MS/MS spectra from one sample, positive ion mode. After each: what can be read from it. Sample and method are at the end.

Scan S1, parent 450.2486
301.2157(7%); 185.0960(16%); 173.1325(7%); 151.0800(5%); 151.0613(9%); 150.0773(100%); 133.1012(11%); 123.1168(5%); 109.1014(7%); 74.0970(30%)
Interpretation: Tentative composition C24H36NO7+. A better scan would help confirm this. Elutes at 425 s.

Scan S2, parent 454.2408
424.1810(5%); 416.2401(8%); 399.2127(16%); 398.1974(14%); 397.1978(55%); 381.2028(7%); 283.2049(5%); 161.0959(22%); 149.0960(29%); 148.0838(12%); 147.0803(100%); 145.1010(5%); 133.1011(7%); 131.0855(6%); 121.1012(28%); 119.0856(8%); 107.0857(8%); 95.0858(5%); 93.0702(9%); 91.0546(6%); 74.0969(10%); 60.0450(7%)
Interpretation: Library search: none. Formula: undetermined. Small ions: 161.0959 C11H13O+, 149.0960 C10H13O+, 147.0803 C10H11O+, 119.0856 C9H11+, 107.0857 C8H11+, 95.0858 C7H11+, 93.0702 C7H9+, 91.0546 C7H7+, 74.0969 C4H12N+. Elutes at 426 s.

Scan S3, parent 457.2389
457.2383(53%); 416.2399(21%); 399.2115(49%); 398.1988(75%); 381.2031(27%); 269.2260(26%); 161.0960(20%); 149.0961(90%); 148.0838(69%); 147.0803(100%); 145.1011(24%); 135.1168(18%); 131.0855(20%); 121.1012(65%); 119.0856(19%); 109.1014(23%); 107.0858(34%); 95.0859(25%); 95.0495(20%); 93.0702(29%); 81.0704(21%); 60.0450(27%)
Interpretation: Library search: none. Formula: undetermined. Small ions: 161.0960 C11H13O+, 149.0961 C10H13O+, 147.0803 C10H11O+, 119.0856 C9H11+, 109.1014 C8H13+, 107.0858 C8H11+, 95.0859 C7H11+, 95.0495 C6H7O+, 93.0702 C7H9+, 81.0704 C6H9+. Elutes at 426 s.

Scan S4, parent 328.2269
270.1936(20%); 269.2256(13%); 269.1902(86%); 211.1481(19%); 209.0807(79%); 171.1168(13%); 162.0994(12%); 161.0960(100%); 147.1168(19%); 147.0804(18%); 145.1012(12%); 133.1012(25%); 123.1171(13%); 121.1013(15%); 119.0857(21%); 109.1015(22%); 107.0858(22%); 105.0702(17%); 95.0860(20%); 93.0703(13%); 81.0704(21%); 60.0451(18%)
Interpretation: Tentative composition C21H30NO2+. Elutes at 427 s.
Peak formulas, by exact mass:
269.1902 C19H25O+ (loss of C2H5NO)
211.1481 C16H19+
161.0960 C11H13O+
147.0804 C10H11O+
119.0857 C9H11+
109.1015 C8H13+
107.0858 C8H11+
105.0702 C8H9+
95.0860 C7H11+
93.0703 C7H9+
81.0704 C6H9+
60.0451 C2H6NO+

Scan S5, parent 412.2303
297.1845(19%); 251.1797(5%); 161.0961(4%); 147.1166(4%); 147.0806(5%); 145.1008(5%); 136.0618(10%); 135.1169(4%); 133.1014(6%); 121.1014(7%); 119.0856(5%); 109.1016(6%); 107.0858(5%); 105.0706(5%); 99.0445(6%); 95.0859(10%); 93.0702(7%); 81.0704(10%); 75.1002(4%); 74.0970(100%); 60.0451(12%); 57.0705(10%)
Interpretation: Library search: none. Formula: undetermined. Small ions: 119.0856 C9H11+, 109.1016 C8H13+, 107.0858 C8H11+, 99.0445 C5H7O2+, 95.0859 C7H11+, 93.0702 C7H9+, 81.0704 C6H9+. Elutes at 427 s.

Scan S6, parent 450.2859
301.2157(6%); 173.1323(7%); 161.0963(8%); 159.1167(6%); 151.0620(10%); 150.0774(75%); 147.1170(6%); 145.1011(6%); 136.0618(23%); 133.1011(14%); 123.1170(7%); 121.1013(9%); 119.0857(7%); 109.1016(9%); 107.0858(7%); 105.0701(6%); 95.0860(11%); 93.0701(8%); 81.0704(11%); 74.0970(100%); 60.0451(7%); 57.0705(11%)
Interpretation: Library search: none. Candidate ion formulas, none certain: C26H36N5O2+, score 0.41. Small ions: 151.0620 C6H7N4O+, 150.0774 C6H8N5+, 119.0857 C9H11+, 109.1016 C8H13+, 107.0858 C8H11+, 105.0701 C8H9+, 95.0860 C7H11+, 93.0701 C7H9+, 81.0704 C6H9+, 74.0970 C4H12N+. Elutes at 427 s.

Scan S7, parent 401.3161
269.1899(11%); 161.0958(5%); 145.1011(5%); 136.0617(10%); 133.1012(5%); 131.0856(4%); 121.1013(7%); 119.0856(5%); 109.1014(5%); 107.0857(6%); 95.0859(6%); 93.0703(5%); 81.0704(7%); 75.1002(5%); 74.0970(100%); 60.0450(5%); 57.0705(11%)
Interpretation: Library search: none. Candidate ion formulas, none certain: C25H41N2O2+, score 0.44. Small ions: 109.1014 C8H13+, 107.0857 C8H11+, 95.0859 C7H11+, 81.0704 C6H9+, 74.0970 C4H12N+. Elutes at 428 s.

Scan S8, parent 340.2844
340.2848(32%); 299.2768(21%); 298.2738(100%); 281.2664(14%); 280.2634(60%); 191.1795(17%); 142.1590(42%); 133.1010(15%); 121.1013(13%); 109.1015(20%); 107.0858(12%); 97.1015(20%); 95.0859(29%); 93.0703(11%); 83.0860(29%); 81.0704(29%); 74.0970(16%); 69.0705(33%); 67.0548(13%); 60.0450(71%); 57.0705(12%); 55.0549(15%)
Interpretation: Likely formula C20H37NO3 ([M+H]+, ion C20H38NO3+). Likely class: Fatty Acyls. Elutes at 428 s.
Peak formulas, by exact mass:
340.2848 precursor
298.2738 C18H36NO2+ (loss of C2H2O)
280.2634 C18H34NO+ (loss of C2H4O2)
191.1795 C14H23+
142.1590 C9H20N+
109.1015 C8H13+
107.0858 C8H11+
97.1015 C7H13+
95.0859 C7H11+
93.0703 C7H9+
83.0860 C6H11+
81.0704 C6H9+
74.0970 C4H12N+
69.0705 C5H9+
67.0548 C5H7+
60.0450 C2H6NO+
57.0705 C4H9+
55.0549 C4H7+

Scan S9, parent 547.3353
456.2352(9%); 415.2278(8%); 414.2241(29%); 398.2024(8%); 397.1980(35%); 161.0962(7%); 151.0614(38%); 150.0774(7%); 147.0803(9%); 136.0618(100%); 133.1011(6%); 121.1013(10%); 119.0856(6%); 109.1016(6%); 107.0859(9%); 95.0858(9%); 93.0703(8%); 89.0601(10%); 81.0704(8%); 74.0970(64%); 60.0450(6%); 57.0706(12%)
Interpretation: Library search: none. Formula: undetermined. Small ions: 151.0614 C6H7N4O+, 150.0774 C6H8N5+, 147.0803 C10H11O+, 119.0856 C9H11+, 109.1016 C8H13+, 107.0859 C8H11+, 95.0858 C7H11+, 93.0703 C7H9+, 89.0601 C4H9O2+, 81.0704 C6H9+, 74.0970 C4H12N+. Elutes at 430 s.

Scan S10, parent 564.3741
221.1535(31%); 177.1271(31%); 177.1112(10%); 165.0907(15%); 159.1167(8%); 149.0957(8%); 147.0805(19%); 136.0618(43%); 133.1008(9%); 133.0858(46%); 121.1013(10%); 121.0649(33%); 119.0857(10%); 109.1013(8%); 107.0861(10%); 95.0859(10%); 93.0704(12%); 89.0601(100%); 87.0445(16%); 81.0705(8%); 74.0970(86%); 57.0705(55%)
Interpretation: Tentative composition C28H54NO10+. This spectrum alone may not be enough to confirm it. Elutes at 430 s.
Peak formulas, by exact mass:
221.1535 C14H21O2+
177.1271 C12H17O+
165.0907 C10H13O2+
149.0957 C10H13O+
147.0805 C10H11O+
121.0649 C8H9O+
119.0857 C9H11+
109.1013 C8H13+
107.0861 C8H11+
95.0859 C7H11+
93.0704 C7H9+
89.0601 C4H9O2+
87.0445 C4H7O2+
81.0705 C6H9+
57.0705 C4H9+

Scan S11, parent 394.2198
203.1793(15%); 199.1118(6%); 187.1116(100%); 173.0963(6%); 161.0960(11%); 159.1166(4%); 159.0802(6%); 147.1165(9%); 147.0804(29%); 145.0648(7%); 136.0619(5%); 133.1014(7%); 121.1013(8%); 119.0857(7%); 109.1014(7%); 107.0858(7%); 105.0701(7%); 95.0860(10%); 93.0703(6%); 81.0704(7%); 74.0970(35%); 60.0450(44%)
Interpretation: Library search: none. Formula: undetermined. Small ions: 161.0960 C11H13O+, 159.0802 C11H11O+, 147.0804 C10H11O+, 119.0857 C9H11+, 109.1014 C8H13+, 107.0858 C8H11+, 105.0701 C8H9+, 95.0860 C7H11+, 93.0703 C7H9+, 81.0704 C6H9+. Elutes at 432 s.

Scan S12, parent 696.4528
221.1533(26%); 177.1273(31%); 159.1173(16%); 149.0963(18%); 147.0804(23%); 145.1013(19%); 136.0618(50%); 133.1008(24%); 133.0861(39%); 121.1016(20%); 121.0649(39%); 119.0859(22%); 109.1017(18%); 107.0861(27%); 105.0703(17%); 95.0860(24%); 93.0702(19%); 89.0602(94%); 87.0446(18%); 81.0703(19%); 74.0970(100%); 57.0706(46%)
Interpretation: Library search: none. Formula: undetermined. Small ions: 149.0963 C10H13O+, 147.0804 C10H11O+, 121.0649 C8H9O+, 119.0859 C9H11+, 109.1017 C8H13+, 107.0861 C8H11+, 105.0703 C8H9+, 95.0860 C7H11+, 93.0702 C7H9+, 89.0602 C4H9O2+, 87.0446 C4H7O2+, 81.0703 C6H9+. Possible markers: 89.0602 (polyethylene glycol unit). Elutes at 434 s.

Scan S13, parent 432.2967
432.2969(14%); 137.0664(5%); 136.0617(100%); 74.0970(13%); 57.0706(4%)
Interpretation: Likely formula C23H37N5O3 ([M+H]+, ion C23H38N5O3+). Elutes at 437 s.
Peak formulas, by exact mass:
432.2969 precursor
74.0970 C4H12N+
57.0706 C4H9+
Possible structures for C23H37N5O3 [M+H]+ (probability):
O=C(O)CCCCCCCCCCCCCCCCC(=O)Nc1ncnc2nc[nH]c12 (in silico): 0.15
other: 0.85

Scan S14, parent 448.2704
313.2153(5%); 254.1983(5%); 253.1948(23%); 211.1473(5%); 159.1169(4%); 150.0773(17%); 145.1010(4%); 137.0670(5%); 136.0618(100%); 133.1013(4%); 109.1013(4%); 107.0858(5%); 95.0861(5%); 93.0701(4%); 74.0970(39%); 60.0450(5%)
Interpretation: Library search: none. Formula: undetermined. Small ions: 150.0773 C6H8N5+, 95.0861 C7H11+. Elutes at 437 s.

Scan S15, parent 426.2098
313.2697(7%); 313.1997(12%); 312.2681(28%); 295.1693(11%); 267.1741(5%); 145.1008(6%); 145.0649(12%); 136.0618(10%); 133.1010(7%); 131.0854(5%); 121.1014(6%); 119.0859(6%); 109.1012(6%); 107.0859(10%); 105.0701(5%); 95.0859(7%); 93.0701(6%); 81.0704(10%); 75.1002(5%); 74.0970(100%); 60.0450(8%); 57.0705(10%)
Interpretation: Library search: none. Candidate ion formulas, none certain: C25H32NO3S+, score 0.52. If right, neutral C25H31NO3S, [M+H]+. Assuming C25H32NO3S+: peaks explained: 313.1997 C21H29S+, 295.1693 C20H23O2+, 267.1741 C19H23O+, 145.0649 C10H9O+, 119.0859 C9H11+, 109.1012 C8H13+, 107.0859 C8H11+, 105.0701 C8H9+, 95.0859 C7H11+, 93.0701 C7H9+, 81.0704 C6H9+, 74.0970 C4H12N+, 60.0450 C2H6NO+, 57.0705 C4H9+. Elutes at 440 s.

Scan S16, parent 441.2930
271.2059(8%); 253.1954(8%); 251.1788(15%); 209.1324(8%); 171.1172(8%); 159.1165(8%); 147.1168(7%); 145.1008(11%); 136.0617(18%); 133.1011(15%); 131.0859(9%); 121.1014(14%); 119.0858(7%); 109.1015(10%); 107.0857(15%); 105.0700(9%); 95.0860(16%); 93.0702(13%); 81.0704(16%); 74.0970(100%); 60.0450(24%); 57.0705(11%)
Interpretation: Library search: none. Formula: undetermined. Small ions: 119.0858 C9H11+, 109.1015 C8H13+, 107.0857 C8H11+, 105.0700 C8H9+, 95.0860 C7H11+, 93.0702 C7H9+, 81.0704 C6H9+. Elutes at 441 s.

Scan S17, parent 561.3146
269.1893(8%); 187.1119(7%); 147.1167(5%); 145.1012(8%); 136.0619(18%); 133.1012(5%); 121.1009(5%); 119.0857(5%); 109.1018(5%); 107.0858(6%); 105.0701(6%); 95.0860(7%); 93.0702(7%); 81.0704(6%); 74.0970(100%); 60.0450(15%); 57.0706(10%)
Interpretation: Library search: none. Formula: undetermined. Small ions: 107.0858 C8H11+, 105.0701 C8H9+, 95.0860 C7H11+, 93.0702 C7H9+, 81.0704 C6H9+, 74.0970 C4H12N+. Elutes at 442 s.

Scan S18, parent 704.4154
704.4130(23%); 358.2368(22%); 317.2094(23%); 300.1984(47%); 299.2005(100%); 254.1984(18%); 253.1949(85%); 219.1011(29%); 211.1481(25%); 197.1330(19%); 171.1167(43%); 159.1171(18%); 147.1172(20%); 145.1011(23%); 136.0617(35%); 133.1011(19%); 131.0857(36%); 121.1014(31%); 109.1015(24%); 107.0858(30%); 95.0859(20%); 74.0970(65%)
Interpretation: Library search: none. Formula: undetermined. Small ions: 109.1015 C8H13+, 107.0858 C8H11+, 95.0859 C7H11+. Elutes at 443 s.

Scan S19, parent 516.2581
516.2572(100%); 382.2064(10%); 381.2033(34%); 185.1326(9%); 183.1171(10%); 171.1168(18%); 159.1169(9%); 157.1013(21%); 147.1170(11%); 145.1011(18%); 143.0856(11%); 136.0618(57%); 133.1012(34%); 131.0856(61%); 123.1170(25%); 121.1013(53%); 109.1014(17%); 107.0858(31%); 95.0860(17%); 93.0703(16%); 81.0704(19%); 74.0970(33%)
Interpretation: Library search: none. Formula: undetermined. Small ions: 143.0856 C11H11+, 109.1014 C8H13+, 107.0858 C8H11+, 95.0860 C7H11+, 93.0703 C7H9+, 81.0704 C6H9+, 74.0970 C4H12N+. Elutes at 445 s.

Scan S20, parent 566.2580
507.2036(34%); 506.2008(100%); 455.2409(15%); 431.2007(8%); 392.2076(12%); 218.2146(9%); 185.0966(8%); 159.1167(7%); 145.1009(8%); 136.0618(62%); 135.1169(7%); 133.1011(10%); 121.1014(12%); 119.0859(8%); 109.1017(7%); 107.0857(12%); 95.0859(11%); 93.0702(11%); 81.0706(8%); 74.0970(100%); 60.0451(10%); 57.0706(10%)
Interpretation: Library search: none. Formula: undetermined. Small ions: 119.0859 C9H11+, 109.1017 C8H13+, 107.0857 C8H11+, 95.0859 C7H11+, 93.0702 C7H9+. Elutes at 447 s.

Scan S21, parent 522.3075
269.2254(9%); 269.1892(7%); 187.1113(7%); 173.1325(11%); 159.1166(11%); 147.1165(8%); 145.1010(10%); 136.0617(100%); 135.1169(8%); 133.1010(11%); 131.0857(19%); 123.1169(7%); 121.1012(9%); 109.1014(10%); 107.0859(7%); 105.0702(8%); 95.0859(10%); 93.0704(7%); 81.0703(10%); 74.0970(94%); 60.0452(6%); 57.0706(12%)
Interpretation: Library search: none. Formula: undetermined. Small ions: 109.1014 C8H13+, 107.0859 C8H11+, 105.0702 C8H9+, 95.0859 C7H11+, 93.0704 C7H9+, 81.0703 C6H9+, 74.0970 C4H12N+. Elutes at 448 s.

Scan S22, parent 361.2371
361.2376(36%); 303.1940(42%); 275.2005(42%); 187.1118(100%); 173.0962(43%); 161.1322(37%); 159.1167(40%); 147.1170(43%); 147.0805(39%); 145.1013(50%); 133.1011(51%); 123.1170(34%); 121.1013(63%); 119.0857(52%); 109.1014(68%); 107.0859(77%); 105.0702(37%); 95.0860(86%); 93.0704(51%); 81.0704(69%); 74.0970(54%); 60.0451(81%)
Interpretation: Likely formula C22H32O4 ([M+H]+, ion C22H33O4+). Elutes at 449 s.
Peak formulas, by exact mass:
361.2376 precursor
275.2005 C18H27O2+ (loss of C4H6O2)
187.1118 C13H15O+
173.0962 C12H13O+
161.1322 C12H17+
147.0805 C10H11O+
119.0857 C9H11+
109.1014 C8H13+
107.0859 C8H11+
105.0702 C8H9+
95.0860 C7H11+
93.0704 C7H9+
81.0704 C6H9+

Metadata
Source given for the study: environmental samples
Mass spectrometer: Q Exactive HF
Preparation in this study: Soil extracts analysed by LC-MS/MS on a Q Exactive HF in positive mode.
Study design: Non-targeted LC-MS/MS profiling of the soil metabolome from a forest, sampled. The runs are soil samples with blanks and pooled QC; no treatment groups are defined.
This injection: setting: forest; material: forest soil; method: positive mode LC-MS/MS, Q Exactive HF
Study: Tuebingen Forest Soil Meta-Metabolome
Tags: Soil, Meta-Metabolome
